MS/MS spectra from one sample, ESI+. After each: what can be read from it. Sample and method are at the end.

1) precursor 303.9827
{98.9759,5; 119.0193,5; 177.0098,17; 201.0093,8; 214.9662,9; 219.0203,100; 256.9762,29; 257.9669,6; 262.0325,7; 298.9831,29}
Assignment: Reads as metal adduct ion. Energy setting: 27.5.

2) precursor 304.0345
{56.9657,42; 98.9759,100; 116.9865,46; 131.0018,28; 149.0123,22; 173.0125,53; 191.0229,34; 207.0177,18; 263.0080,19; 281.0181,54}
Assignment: No formula scored well. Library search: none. Energy setting: 27.5.

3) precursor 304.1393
{69.0707,51 (C5H9+); 70.0659,24 (C4H8N+); 71.0864,23 (C5H11+); 72.0816,69 (C4H10N+); 85.0291,74 (C4H5O2+); 97.0290,53 (C5H5O2+); 98.9759,31; 114.0915,21 (C6H12NO+); 142.0864,100 (C7H12NO2+); 184.0970,79 (C9H14NO3+)}
Assignment: C13H22NO7+; most likely C13H21NO7 as [M+H]+. No structure assigned. Energy setting: 27.5.

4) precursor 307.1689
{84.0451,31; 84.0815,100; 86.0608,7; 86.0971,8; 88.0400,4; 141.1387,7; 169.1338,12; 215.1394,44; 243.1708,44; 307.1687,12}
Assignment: Fragments with one fitting formula: 169.1338 C9H17N2O+, 141.1387 C8H17N2+. No formula scored well. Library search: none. Energy setting: 27.5.

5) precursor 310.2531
{67.0551,8 (C5H7+); 79.0550,11 (C6H7+); 81.0706,8 (C6H9+); 91.0549,9 (C7H7+); 93.0706,9 (C7H9+); 105.0705,8 (C8H9+); 119.0859,8 (C9H11+); 131.0858,7 (C10H11+); 292.2274,7; 310.2534,100 (precursor)}
Assignment: Tentative composition C22H32N+. Energy setting: 27.5.

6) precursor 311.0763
{53.0395,5 (C4H5+); 84.0814,3; 95.0498,6 (C6H7O+); 105.0340,100 (C7H5O+); 137.0599,5 (C8H9O2+); 219.0806,2; 251.1067,4; 279.1022,3}
Assignment: C14H15O8+; most likely C14H14O8 as [M+H]+. No structure assigned. Energy setting: 27.5.

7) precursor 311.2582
{55.0551,59 (C4H7+); 57.0344,25 (C3H5O+); 57.0708,28 (C4H9+); 69.0707,73 (C5H9+); 71.0864,18 (C5H11+); 81.0706,11 (C6H9+); 83.0863,56 (C6H11+); 97.1018,40 (C7H13+); 111.1174,12 (C8H15+); 311.2582,100 (precursor)}
Assignment: A weak lead: MG 16:1, C19H36O4, [M+H-H2O]+. Energy setting: 27.5.

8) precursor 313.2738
{57.0344,22 (C3H5O+); 57.0708,64 (C4H9+); 67.0551,13 (C5H7+); 69.0707,11 (C5H9+); 71.0864,41 (C5H11+); 81.0707,17 (C6H9+); 83.0863,13 (C6H11+); 85.1019,19 (C6H13+); 95.0861,23 (C7H11+); 313.2739,100 (precursor)}
Assignment: Probably MG 16:0, C19H38O4, as [M+H-H2O]+. Energy setting: 27.5.

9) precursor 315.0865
{242.0575,3; 253.1232,2; 255.1018,5; 271.0603,15 (C15H11O5+ (loss of C2H4O)); 285.0388,2; 286.0476,5; 297.0392,2; 299.0553,61 (C16H11O6+ (loss of CH4)); 300.0629,11 (C16H12O6+•); 315.0864,100 (precursor)}
Assignment: Likely 4'-methylchrysoeriol, COc1ccc(-c2cc(=O)c3c(O)cc(O)cc3o2)cc1OC or a close isomer (C17H14O6, [M+H]+). Class: Flavonoids. Energy setting: 27.5.
Chance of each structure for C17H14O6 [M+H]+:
- 4'-methylchrysoeriol, COc1ccc(-c2cc(=O)c3c(O)cc(O)cc3o2)cc1OC 43%
- not listed 57%

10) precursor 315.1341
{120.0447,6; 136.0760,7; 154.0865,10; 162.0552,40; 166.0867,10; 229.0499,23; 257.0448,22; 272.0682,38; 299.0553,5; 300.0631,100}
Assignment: Tentative composition C17H19N2O4+. Energy setting: 27.5.

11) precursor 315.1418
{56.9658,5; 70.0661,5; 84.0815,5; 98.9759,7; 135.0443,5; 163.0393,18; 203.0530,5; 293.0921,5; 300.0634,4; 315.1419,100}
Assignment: No formula scored well. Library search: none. Energy setting: 27.5.

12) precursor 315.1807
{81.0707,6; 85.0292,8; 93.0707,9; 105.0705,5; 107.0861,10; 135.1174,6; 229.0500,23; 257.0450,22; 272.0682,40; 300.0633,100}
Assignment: Fragments with one fitting formula: 135.1174 C10H15+, 107.0861 C8H11+. No formula scored well. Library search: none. Energy setting: 27.5.

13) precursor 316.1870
{60.0453,12 (C2H6NO+); 70.0660,58 (C4H8N+); 72.0816,17 (C4H10N+); 84.0812,6 (C5H10N+); 86.0971,65 (C5H12N+); 87.0560,10 (C3H7N2O+); 98.9757,5; 116.0710,100 (C5H10NO2+); 173.1287,52 (C8H17N2O2+); 201.1231,11 (C9H17N2O3+)}
Assignment: [M+H]+ of C14H25N3O5; a weak lead is Ser-Leu-Pro, CC(C)CC(NC(=O)C(N)CO)C(=O)N1CCCC1C(=O)O or something close to it. Energy setting: 27.5.
Chance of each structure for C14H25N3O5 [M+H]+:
- Ser-Ile-Pro, CCC(C)C(NC(=O)C(N)CO)C(=O)N1CCCC1C(=O)O 17%
- Ser-Leu-Pro, CC(C)CC(NC(=O)C(N)CO)C(=O)N1CCCC1C(=O)O 5%
- Ile-Ser-Pro, CCC(C)C(N)C(=O)NC(CO)C(=O)N1CCCC1C(=O)O 5%
- not listed 73%

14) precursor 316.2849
{57.0708,4 (C4H9+); 60.0453,100 (C2H6NO+); 70.0660,4; 71.0863,2; 88.0764,7 (C4H10NO+); 106.0868,9 (C4H12NO2+); 280.2645,2}
Assignment: C18H38NO3+; most likely C18H37NO3 as [M+H]+. No structure assigned. Energy setting: 27.5.
Chance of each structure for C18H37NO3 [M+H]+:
- 2-(hydroxymethyl)-5-tridecylpyrrolidine-3,4-diol, CCCCCCCCCCCCCC1NC(CO)C(O)C1O 10%
- not listed 90%

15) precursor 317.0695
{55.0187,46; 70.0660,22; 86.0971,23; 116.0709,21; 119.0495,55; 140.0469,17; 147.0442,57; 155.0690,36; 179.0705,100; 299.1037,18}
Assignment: Fragments with one fitting formula: 116.0709 C5H10NO2+. No formula scored well. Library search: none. Energy setting: 27.5.

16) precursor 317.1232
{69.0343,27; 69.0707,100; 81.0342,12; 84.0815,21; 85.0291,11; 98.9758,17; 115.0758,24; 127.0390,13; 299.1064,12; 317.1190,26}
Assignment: Fragments with one fitting formula: 127.0390 C6H7O3+, 115.0758 C6H11O2+, 85.0291 C4H5O2+, 84.0815 C5H10N+, 81.0342 C5H5O+. No formula scored well. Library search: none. Energy setting: 27.5.

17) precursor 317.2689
{57.0708,100 (C4H9+); 60.0454,54; 67.0551,32 (C5H7+); 69.0708,28 (C5H9+); 71.0864,72 (C5H11+); 81.0707,42 (C6H9+); 85.1018,42 (C6H13+); 95.0861,62 (C7H11+); 109.1017,32 (C8H13+); 299.2585,59 (C18H35O3+ (loss of H2O))}
Assignment: A weak lead: MG 15:0, C18H36O4, [M+H]+. Energy setting: 27.5.

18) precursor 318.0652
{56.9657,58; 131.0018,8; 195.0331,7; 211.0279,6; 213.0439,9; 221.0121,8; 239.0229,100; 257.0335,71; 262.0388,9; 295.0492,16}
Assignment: Probably not a sample metabolite as such: calcium adduct ion, CaC14H16NO5+. Energy setting: 27.5.

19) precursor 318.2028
{60.0454,35 (C2H6NO+); 72.0817,94 (C4H10N+); 86.0972,88 (C5H12N+); 87.0561,26 (C3H7N2O+); 120.0813,46 (C8H10N+); 159.1132,100 (C7H15N2O2+); 173.1289,78 (C8H17N2O2+); 187.1080,30 (C8H15N2O3+); 187.1445,24 (C9H19N2O2+); 301.1192,34}
Assignment: [M+H]+ of C14H27N3O5; a weak lead is Ser-Val-Leu, CC(C)CC(NC(=O)C(NC(=O)C(N)CO)C(C)C)C(=O)O or something close to it. Energy setting: 27.5.
Chance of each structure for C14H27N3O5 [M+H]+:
- Ser-Val-Ile, CCC(C)C(NC(=O)C(NC(=O)C(N)CO)C(C)C)C(=O)O 20%
- Ser-Val-Leu, CC(C)CC(NC(=O)C(NC(=O)C(N)CO)C(C)C)C(=O)O 15%
- Ser-Leu-Val, CC(C)CC(NC(=O)C(N)CO)C(=O)NC(C(=O)O)C(C)C 7%
- not listed 58%

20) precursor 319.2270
{95.0861,73 (C7H11+); 105.0704,57 (C8H9+); 119.0858,100 (C9H11+); 131.0857,57 (C10H11+); 145.1012,84 (C11H13+); 156.0840,69; 216.1055,85; 259.1107,57; 301.1182,60; 319.2267,67 (precursor)}
Assignment: C20H31O3+; most likely C20H30O3 as [M+H]+. No structure assigned. Energy setting: 27.5.

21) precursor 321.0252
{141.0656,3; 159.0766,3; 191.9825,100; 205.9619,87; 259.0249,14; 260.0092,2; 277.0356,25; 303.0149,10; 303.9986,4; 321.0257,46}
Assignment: Mass differences fit H2O to 303.0149, CO2 to 277.0356, C5H7NO3 to 191.9825. Formula candidates: C12H11ClN2NaO5+, score 0.19; C7H15ClN2O8P+, score 0.18. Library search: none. Energy setting: 27.5.

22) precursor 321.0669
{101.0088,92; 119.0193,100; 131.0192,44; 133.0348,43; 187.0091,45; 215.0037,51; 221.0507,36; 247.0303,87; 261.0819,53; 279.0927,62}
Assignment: No formula scored well. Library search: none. Energy setting: 27.5.

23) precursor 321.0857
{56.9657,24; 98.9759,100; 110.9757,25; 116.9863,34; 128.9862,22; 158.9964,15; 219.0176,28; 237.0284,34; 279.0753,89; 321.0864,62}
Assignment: Probably not a sample metabolite as such: calcium adduct ion, CaC11H21O8+. Energy setting: 27.5.

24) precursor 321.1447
{122.0604,32 (C7H8NO+); 124.0760,9 (C7H10NO+); 136.0759,72 (C8H10NO+); 150.0553,17 (C8H8NO2+); 152.0708,23 (C8H10NO2+); 164.0708,100 (C9H10NO2+); 182.0815,14 (C9H12NO3+); 285.1236,26 (C16H17N2O3+ (loss of 2 H2O)); 303.1344,20 (C16H19N2O4+ (loss of H2O)); 321.1465,5 (precursor)}
Assignment: C16H21N2O5+; most likely C16H20N2O5 as [M+H]+. No structure assigned. Energy setting: 27.5.
Chance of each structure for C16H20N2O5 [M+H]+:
- Cc1ncc(CO)c(Cc2nc(C)c(O)c(CO)c2CO)c1O 6%
- CC1=C(O)C(=CO)C(CO)=CN1Cc1cnc(C)c(O)c1CO 4%
- not listed 90%

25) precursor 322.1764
{55.0551,12 (C4H7+); 72.0816,100 (C4H10N+); 120.0811,50 (C8H10N+); 129.1024,4 (C6H13N2O+); 157.0973,12 (C7H13N2O2+); 166.0865,31 (C9H12NO2+); 177.1024,7 (C10H13N2O+); 223.1079,21 (C11H15N2O3+ (loss of C5H9NO))}
Assignment: Likely Val-Gly-Phe, CC(C)C(N)C(=O)NCC(=O)NC(Cc1ccccc1)C(=O)O or a close isomer (C16H23N3O4, [M+H]+). Energy setting: 27.5.
Chance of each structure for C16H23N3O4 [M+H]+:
- Val-Gly-Phe, CC(C)C(N)C(=O)NCC(=O)NC(Cc1ccccc1)C(=O)O 72%
- not listed 28%

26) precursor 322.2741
{62.0609,100 (C2H8NO+); 67.0551,17 (C5H7+); 79.0550,10 (C6H7+); 81.0706,18 (C6H9+); 91.0549,5 (C7H7+); 93.0705,12 (C7H9+); 95.0861,12 (C7H11+); 107.0860,7 (C8H11+); 121.1015,6 (C9H13+); 322.2744,12 (precursor)}
Assignment: A weak lead: NAE 18:3, C20H35NO2, [M+H]+. Energy setting: 27.5.

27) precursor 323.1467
{56.9657,7; 69.0706,3 (C5H9+); 79.0549,4 (C6H7+); 81.0705,5 (C6H9+); 93.0706,3 (C7H9+); 97.0654,6 (C6H9O+); 137.0599,6 (C8H9O2+); 161.0592,4 (C10H9O2+); 291.1019,5; 323.1475,100 (precursor)}
Assignment: Tentative composition C15H24NaO6+. Energy setting: 27.5.

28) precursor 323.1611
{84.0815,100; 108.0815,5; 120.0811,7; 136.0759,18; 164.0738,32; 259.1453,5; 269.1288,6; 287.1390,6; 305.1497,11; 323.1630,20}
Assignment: Fragments with one fitting formula: 136.0759 C8H10NO+, 120.0811 C8H10N+. No formula scored well. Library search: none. Energy setting: 27.5.

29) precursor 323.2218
{67.0551,79 (C5H7+); 79.0550,68 (C6H7+); 81.0706,90 (C6H9+); 91.0549,70 (C7H7+); 93.0705,76 (C7H9+); 105.0704,55 (C8H9+); 133.1014,81 (C10H13+); 151.1119,63 (C10H15O+); 273.1852,55 (C18H25O2+ (loss of CH6O2)); 291.1955,100 (C18H27O3+ (loss of CH4O))}
Assignment: A weak lead: FA 18:4;O2 methyl ester, C19H30O4, [M+H]+. Energy setting: 27.5.

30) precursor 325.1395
{69.0343,15 (C4H5O+); 81.0342,17 (C5H5O+); 99.0446,6 (C5H7O2+); 145.0762,8 (C9H9N2+); 147.0917,10 (C9H11N2+); 173.0712,13 (C10H9N2O+); 175.0869,7 (C10H11N2O+); 191.0816,100 (C10H11N2O2+ (*n1c(=O)c(=O)[nH]c2cc(C)c(C)cc21)); 307.1289,30 (C15H19N2O5+ (loss of H2O)); 325.1391,20 (precursor)}
Assignment: Likely Quinoxalinedione + 2Methyl +, Cc1cc2[nH]c(=O)c(=O)n(CC(O)C(O)C(O)CO)c2cc1C (C15H20N2O6, [M+H]+). Energy setting: 27.5.
Chance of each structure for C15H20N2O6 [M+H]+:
- Quinoxalinedione + 2Methyl +, Cc1cc2[nH]c(=O)c(=O)n(CC(O)C(O)C(O)CO)c2cc1C 83%
- not listed 17%

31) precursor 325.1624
{67.0551,8 (C5H7+); 69.0707,5 (C5H9+); 81.0706,11 (C6H9+); 93.0705,5 (C7H9+); 95.0861,8 (C7H11+); 109.1016,9 (C8H13+); 123.1171,7 (C9H15+); 137.0599,5 (C8H9O2+); 163.0391,6 (C9H7O3+); 325.1635,100 (precursor)}
Assignment: Tentative composition C15H26NaO6+. Energy setting: 27.5.

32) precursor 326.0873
{70.0660,14 (C4H8N+); 98.9847,53; 135.0317,12 (C7H5NO2+•); 150.0551,16 (C8H8NO2+); 178.0500,76 (C9H8NO3+); 208.0606,28 (C10H10NO4+); 252.0505,100 (C11H10NO6+ (loss of C3H6O2)); 262.0714,12 (C13H12NO5+ (loss of CH2O2 + H2O)); 308.0766,13 (C14H14NO7+ (loss of H2O)); 326.0872,89 (precursor)}
Assignment: C14H16NO8+; most likely C14H15NO8 as [M+H]+. No structure assigned. Energy setting: 27.5.

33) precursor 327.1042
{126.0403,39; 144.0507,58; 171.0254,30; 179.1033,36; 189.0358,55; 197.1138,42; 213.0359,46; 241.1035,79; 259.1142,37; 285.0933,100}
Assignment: Mass differences fit C2H2O to 285.0933, C3H2O3 to 241.1035. No formula scored well. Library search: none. Energy setting: 27.5.

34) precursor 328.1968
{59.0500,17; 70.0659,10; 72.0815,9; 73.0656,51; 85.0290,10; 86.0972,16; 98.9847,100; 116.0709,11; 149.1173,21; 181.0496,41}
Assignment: C13H30NO8+; most likely C13H26O8 as [M+NH4]+. No structure assigned. Some main peaks are unassigned, so the spectrum may be mixed. Energy setting: 27.5.

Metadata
Species named by the depositors: Juncus setchuensis
MS platform: Q Exactive
Study: Reference metabolome of Juncus setchuensis, several tissues, redundant spectra removed
